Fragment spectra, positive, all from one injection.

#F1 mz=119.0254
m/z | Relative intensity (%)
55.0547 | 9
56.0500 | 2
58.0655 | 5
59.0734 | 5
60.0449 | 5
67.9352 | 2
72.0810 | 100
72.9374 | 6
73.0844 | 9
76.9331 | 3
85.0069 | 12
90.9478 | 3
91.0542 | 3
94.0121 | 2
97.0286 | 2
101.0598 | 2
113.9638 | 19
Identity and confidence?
Fragments with one fitting formula: 55.0547 C4H7+. No formula scored well. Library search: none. Eluted at 482 s.

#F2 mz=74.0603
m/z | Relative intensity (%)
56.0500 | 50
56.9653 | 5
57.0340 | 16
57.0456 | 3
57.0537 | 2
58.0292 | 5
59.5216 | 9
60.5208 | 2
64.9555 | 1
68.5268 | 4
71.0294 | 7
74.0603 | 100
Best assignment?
Ion C3H8NO+, likely [M+H]+ of C3H7NO; structure open. Eluted at 483 s.
Peak formulas, by exact mass: 56.0500 = C3H6N+ (H2O lost); 57.0340 = C3H5O+ (NH3 lost); 58.0292 = C2H4NO+ (CH4 lost); 74.0603 = precursor
Chance of each structure for C3H7NO [M+H]+: Aminoacetone, CC(=O)CN, p=26%; Propanamide, CCC(N)=O, p=4%; 3-Aminopropanal, NCCC=O, p=3%; something else, p=67%

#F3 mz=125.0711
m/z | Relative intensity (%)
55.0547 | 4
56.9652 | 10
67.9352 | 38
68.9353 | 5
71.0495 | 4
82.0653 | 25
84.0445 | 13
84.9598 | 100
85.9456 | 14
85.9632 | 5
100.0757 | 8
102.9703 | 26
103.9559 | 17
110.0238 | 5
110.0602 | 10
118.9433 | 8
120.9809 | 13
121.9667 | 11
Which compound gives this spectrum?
Best ion formula, uncertain: C6H9N2O+. Much of the strong signal is not assigned to this ion. Eluted at 484 s.

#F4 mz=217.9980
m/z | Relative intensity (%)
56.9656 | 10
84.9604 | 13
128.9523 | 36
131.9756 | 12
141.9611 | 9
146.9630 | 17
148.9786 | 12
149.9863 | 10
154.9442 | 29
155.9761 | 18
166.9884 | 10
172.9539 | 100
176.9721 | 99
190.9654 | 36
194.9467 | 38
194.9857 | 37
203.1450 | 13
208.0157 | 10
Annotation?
Reads as inorganic or metal-containing ion. Eluted at 485 s.

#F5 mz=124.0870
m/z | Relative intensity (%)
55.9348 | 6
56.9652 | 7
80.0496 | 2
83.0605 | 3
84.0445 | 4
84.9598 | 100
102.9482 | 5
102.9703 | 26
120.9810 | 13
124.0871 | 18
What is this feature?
Best ion formula, uncertain: C6H10N3+. This spectrum alone may not be enough to confirm it. Much of the strong signal is not assigned to this ion. Eluted at 486 s.

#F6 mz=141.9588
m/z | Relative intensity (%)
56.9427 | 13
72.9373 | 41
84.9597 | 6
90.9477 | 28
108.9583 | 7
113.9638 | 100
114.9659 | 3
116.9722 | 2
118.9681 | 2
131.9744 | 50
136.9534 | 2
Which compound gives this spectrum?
Reads as inorganic or metal-containing ion. Eluted at 486 s.

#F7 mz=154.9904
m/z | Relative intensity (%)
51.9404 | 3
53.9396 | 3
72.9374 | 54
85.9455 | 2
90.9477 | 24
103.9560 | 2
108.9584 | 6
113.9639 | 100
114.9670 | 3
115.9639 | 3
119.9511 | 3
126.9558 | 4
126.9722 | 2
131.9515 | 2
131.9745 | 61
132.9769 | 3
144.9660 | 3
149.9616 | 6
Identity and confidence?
Reads as inorganic or metal-containing ion. Eluted at 487 s.

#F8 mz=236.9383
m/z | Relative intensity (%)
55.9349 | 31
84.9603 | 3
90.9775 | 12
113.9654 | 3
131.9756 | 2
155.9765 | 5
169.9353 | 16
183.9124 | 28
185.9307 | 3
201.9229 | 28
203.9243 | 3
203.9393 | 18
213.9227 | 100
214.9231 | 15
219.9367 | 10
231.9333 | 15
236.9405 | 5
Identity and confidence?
Reads as inorganic or metal-containing ion. Eluted at 488 s.

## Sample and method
Organism or sample type: Mus musculus
Mass spectrometer: Q-Exactive
Study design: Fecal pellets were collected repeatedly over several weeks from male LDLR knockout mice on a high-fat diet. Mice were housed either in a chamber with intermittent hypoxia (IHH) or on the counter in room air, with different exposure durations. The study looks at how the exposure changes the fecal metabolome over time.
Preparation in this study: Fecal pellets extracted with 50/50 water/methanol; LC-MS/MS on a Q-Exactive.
Run details: treatment: room air control; medium: high-fat diet; setting: On counter; cage: 3; extract: 50/50 water/methanol; genotype: LDLR knockout; dose: 8 weeks; time: collection 10; latitude and longitude as deposited: 32.84 N, 117.26 W; material: feces
Dataset: Mouse Fecal Metabolites
